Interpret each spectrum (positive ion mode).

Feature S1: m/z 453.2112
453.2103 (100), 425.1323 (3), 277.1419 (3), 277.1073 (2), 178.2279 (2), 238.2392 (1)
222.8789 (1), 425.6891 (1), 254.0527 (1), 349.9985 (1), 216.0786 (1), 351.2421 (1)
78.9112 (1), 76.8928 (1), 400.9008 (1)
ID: Ion formula probably C21H34NaO9+. A better scan would help confirm this. CE 20.

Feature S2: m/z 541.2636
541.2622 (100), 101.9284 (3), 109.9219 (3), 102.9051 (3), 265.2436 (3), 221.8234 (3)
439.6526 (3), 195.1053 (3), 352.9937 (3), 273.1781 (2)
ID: Ion formula probably C22H46KO12+. This ion alone may not settle the call. CE 20.

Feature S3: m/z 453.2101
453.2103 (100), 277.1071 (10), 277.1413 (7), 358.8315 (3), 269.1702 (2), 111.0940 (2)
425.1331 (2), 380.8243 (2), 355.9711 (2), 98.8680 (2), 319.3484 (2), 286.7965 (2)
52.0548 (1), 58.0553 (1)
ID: Ion formula probably C21H34NaO9+. A better scan would help confirm this. CE 20.

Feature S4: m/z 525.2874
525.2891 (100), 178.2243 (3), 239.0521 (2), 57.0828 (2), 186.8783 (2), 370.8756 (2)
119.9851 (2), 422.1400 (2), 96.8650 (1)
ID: Ion formula C22H46NaO12+; adduct and structure open. This ion alone may not settle the call. CE 20.

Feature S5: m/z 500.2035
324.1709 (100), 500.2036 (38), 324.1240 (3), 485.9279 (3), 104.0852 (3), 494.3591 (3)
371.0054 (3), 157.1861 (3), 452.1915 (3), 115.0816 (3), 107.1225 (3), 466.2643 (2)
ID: Mass differences fit C6H8O6 to 324.1709. Ion formula probably C25H30N3O8+. Estimated probability 0.68. CE 20.

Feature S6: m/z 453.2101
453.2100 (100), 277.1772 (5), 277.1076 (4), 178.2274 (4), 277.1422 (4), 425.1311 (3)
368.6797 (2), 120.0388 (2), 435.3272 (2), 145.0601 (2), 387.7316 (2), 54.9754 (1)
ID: Mass differences fit C6H8O6 to 277.1772. Ion formula probably C21H34NaO9+. A better scan would help confirm this. CE 20.

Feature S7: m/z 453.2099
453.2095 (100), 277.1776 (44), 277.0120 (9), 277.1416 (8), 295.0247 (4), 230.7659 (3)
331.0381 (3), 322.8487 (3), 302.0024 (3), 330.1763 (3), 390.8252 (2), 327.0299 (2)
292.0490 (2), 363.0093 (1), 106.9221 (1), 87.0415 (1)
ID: Mass differences fit C6H8O6 to 277.1776. Ion formula C18H38KO10+; adduct and structure open. This ion alone may not settle the call. CE 20.

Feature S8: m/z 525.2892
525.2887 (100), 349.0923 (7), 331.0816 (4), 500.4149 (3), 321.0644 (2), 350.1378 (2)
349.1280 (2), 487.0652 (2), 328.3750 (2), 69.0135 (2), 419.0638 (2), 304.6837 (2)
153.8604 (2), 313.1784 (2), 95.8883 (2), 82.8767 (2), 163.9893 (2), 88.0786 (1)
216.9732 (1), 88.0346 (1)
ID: Ion formula C22H46NaO12+; adduct and structure open. This ion alone may not settle the call. CE 20.

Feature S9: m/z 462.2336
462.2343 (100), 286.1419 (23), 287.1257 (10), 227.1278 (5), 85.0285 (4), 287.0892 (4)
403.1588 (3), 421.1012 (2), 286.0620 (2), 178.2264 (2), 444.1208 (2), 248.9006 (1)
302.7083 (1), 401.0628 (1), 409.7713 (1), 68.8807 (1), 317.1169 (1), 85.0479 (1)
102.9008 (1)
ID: Ion formula probably C21H36NO10+. A better scan would help confirm this. Estimated probability 0.75. CE 20.

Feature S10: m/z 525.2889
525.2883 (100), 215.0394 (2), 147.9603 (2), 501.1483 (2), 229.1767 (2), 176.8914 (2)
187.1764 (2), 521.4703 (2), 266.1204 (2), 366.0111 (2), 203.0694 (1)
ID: Ion formula C22H46NaO12+; adduct and structure open. This ion alone may not settle the call. CE 20.

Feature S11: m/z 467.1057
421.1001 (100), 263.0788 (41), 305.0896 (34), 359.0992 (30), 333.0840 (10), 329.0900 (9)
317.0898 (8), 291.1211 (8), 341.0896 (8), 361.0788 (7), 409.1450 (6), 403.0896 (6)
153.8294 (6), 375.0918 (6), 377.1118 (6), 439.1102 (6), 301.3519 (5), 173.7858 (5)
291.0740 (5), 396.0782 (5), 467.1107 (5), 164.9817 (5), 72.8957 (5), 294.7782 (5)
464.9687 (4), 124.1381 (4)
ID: Mass differences fit CH2O2 to 421.1001. Candidate ion formulas, none certain: C19H23N4O6S2+ (83% of fragment height). If right, neutral C19H22N4O6S2, [M+H]+. CE 20.

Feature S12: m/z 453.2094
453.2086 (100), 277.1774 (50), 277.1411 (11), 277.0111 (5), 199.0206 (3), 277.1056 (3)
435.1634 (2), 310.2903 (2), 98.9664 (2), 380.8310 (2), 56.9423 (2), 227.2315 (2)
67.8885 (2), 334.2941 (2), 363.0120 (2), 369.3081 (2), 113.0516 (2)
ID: Mass differences fit C6H8O6 to 277.1774. Ion formula probably C21H34NaO9+. A better scan would help confirm this. Estimated probability 0.71. CE 20.

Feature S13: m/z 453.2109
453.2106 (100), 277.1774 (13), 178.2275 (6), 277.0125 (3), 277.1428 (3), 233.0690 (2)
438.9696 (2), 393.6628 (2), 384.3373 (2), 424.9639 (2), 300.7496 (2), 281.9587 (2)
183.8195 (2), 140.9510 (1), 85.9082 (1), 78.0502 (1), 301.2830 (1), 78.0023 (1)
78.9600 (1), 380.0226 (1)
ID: Ion formula probably C21H34NaO9+. A better scan would help confirm this. CE 20.

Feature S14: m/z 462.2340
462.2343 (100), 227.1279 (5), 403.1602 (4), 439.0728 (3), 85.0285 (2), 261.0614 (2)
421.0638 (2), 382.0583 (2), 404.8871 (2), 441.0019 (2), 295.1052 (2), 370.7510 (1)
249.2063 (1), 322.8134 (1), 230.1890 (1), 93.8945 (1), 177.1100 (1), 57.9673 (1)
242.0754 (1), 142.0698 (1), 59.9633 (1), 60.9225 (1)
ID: Mass differences fit C3H9N to 403.1602. Ion formula probably C21H36NO10+. A better scan would help confirm this. CE 20.

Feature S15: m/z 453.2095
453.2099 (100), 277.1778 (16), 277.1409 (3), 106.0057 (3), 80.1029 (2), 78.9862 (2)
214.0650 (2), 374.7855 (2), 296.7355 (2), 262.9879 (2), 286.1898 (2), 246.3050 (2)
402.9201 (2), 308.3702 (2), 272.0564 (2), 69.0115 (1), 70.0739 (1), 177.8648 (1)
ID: Mass differences fit C6H8O6 to 277.1778. Ion formula probably C21H34NaO9+. A better scan would help confirm this. Estimated probability 0.71. CE 20.

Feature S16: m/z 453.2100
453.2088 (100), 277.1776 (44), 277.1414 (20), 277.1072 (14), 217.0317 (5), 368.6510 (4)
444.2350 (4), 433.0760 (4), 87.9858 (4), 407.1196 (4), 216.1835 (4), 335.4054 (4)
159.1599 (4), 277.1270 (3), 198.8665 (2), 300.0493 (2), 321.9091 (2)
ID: Mass differences fit C6H8O6 to 277.1776. Ion formula C18H38KO10+; adduct and structure open. This ion alone may not settle the call. CE 20.

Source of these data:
Species named by the depositors: Homo sapiens
Data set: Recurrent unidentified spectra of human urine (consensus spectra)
